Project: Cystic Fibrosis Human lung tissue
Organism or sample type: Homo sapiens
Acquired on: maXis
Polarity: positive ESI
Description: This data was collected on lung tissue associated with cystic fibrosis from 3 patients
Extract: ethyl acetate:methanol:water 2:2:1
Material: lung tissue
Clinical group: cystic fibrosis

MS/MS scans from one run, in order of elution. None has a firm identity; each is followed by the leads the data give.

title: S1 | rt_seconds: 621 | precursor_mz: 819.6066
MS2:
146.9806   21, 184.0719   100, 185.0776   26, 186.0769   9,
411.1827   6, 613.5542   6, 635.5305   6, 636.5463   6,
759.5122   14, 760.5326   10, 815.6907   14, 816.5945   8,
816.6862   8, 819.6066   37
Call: A weak lead: PC O-40:7, C48H84NO7P, [M+H]+. What was isolated is the M+1 isotope of that ion. Estimated probability 0.65.

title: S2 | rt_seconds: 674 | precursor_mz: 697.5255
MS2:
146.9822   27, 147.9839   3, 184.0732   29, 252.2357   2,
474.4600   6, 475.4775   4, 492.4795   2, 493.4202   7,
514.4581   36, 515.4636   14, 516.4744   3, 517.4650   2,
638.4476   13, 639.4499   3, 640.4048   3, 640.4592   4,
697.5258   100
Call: Likely the lipid SM 32:1;O2 (C37H75N2O6P, [M+Na]+). Estimated probability 0.87.
Peak assignments: 474.4600 C30H61NNaO+ | 492.4795 C32H62NO2+ | 638.4476 C34H66NNaO6P+ (C3H9N lost) | 697.5258 C37H75N2NaO6P+ precursor

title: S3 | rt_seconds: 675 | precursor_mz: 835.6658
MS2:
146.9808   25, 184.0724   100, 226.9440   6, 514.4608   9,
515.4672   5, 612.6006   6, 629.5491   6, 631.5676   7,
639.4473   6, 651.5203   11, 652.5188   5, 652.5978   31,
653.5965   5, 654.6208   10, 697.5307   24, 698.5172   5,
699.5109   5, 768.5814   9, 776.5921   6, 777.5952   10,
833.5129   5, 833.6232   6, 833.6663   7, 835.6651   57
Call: Ion C49H92N2O6P+, likely [M+H]+ of C49H91N2O6P; structure open. Likely class: Sphingolipids. Estimated probability 0.76.
Peak assignments: 514.4608 C34H60NO2+ | 639.4473 C35H64N2O6P+ | 651.5203 C38H72N2O4P+ | 654.6208 C44H80NO2+ | 697.5307 C39H74N2O6P+ | 776.5921 C46H83NO6P+ (C3H9N lost) | 777.5952 C45H82N2O6P+ (C4H10 lost) | 835.6651 C49H92N2O6P+ precursor

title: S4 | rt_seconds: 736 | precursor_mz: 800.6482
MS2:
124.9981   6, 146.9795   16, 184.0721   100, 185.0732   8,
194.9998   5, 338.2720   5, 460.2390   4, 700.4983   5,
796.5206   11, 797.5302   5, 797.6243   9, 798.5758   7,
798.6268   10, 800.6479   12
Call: Ion C46H91NO7P+, likely [M+H]+ of C46H90NO7P; structure open. Likely class: Glycerophospholipids. Estimated probability 0.84.

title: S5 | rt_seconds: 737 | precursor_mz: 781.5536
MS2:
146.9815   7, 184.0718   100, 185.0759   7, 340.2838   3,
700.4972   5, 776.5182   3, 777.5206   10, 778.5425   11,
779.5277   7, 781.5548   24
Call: A weak lead: PC 36:5, C44H78NO8P, [M+H]+. What was isolated is the M+1 isotope of that ion. Estimated probability 0.54.

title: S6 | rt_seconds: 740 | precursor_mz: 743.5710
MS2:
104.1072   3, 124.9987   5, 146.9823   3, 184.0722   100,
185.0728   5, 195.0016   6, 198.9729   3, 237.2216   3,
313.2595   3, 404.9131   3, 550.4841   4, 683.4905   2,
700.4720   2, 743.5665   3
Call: Likely the lipid PC O-34:3 (C42H80NO7P, [M+H]+). What was isolated is the M+1 isotope of that ion. Estimated probability 0.75.

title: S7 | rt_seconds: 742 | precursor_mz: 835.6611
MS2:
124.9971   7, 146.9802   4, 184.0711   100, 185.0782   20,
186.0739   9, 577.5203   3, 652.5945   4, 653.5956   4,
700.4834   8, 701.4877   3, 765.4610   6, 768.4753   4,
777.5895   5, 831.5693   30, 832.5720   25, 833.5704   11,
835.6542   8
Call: Best ion formula, uncertain: C49H92N2O6P+. Much of the strong signal is not assigned to this ion.

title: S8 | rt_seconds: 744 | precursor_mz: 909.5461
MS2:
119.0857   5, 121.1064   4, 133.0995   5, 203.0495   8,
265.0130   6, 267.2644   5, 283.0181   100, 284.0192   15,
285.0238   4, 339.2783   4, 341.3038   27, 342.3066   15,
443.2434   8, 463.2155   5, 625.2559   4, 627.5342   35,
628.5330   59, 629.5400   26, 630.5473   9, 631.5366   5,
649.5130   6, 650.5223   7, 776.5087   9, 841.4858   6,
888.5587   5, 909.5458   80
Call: A weak lead: PI 38:4, C47H83O13P, [M+Na]+. Estimated probability 0.52.
Peak assignments: 119.0857 C9H11+ | 283.0181 C6H13NaO9P+ | 341.3038 C21H41O3+ | 909.5458 C47H83NaO13P+ precursor

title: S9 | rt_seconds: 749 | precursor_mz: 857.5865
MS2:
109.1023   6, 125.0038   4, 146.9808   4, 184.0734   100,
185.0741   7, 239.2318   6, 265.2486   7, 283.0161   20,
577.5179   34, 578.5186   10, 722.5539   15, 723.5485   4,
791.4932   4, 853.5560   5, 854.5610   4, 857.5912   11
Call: Likely the lipid PC 42:9 (C50H82NO8P, [M+H]+). What was isolated is the M+1 isotope of that ion. Estimated probability 0.84.

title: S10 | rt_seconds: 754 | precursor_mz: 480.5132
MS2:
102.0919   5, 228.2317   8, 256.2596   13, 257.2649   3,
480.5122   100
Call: Best ion formula, uncertain: C32H66NO+.

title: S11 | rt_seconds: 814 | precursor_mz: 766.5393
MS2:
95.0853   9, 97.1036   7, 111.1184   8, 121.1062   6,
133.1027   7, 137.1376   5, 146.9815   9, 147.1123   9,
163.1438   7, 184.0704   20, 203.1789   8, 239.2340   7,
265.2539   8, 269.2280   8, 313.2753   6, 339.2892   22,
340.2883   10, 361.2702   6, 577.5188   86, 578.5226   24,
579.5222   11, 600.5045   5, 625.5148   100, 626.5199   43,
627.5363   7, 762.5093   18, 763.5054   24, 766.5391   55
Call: Best ion formula, uncertain: C43H77NO8P+. A better scan would help confirm this.

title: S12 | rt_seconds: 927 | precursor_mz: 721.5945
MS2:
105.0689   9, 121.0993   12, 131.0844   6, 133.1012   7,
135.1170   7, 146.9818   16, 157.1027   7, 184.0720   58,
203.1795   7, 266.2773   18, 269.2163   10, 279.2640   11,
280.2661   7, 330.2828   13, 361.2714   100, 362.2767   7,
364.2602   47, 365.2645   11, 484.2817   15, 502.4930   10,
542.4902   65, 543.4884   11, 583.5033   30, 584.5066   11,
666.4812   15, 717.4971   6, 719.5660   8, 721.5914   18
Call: No confident match or formula.

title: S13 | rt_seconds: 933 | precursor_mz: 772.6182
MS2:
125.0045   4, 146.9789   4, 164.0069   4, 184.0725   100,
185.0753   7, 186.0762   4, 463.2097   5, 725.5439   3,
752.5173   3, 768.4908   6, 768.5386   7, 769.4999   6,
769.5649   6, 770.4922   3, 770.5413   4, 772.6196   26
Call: Ion C44H87NO7P+, likely [M+H]+ of C44H86NO7P; structure open. Likely class: Glycerophospholipids. A better scan would help confirm this. Estimated probability 0.93.

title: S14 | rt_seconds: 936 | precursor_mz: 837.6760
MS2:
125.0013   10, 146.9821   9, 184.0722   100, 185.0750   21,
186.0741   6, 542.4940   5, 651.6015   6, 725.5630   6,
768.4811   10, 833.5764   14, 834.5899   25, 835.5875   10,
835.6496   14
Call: Best ion formula, uncertain: C47H95N2NaO6P+. This ion alone may not settle the call. Estimated probability 0.79.

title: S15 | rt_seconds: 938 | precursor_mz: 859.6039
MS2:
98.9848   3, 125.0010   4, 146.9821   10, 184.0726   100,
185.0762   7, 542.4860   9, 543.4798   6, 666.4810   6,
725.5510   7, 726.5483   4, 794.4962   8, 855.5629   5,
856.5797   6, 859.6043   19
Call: Likely the lipid PC 42:8 (C50H84NO8P, [M+H]+). What was isolated is the M+1 isotope of that ion. Estimated probability 0.76.

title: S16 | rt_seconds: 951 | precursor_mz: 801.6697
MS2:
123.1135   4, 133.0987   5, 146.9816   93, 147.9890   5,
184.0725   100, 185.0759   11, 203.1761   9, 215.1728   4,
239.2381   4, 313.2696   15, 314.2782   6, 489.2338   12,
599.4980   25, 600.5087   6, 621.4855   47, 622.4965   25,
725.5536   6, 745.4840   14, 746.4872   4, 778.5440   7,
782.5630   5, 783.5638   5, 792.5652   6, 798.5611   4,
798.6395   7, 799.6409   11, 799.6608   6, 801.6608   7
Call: Best ion formula, uncertain: C46H92N2O6P+. What was isolated is the M+2 isotope of that ion.

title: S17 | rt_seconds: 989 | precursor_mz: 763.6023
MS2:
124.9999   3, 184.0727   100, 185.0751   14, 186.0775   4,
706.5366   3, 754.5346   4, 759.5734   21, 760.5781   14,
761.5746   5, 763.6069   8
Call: A weak lead: PC 34:0, C42H84NO8P, [M+H]+. What was isolated is the M+1 isotope of that ion. Estimated probability 0.66.

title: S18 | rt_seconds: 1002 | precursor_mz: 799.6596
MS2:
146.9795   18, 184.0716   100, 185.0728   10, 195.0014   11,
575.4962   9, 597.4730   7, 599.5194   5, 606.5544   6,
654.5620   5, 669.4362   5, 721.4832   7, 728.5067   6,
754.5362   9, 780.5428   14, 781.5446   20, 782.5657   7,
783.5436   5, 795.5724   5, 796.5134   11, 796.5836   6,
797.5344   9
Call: Ion C46H92N2O6P+, likely [M+H]+ of C46H91N2O6P; structure open. A better scan would help confirm this. Estimated probability 0.80.
Peak assignments: 597.4730 C34H66N2O4P+ | 606.5544 C35H77NO4P+

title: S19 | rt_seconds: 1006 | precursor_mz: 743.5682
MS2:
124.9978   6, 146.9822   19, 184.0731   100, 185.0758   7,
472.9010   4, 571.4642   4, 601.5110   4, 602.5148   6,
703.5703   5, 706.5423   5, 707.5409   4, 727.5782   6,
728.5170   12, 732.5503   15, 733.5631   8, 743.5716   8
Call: A weak lead: SM 36:3;O3, C41H79N2O7P, [M+H]+. A better scan would help confirm this. Estimated probability 0.64.
Peak assignments: 602.5148 C38H68NO4+ | 743.5716 C41H80N2O7P+ precursor
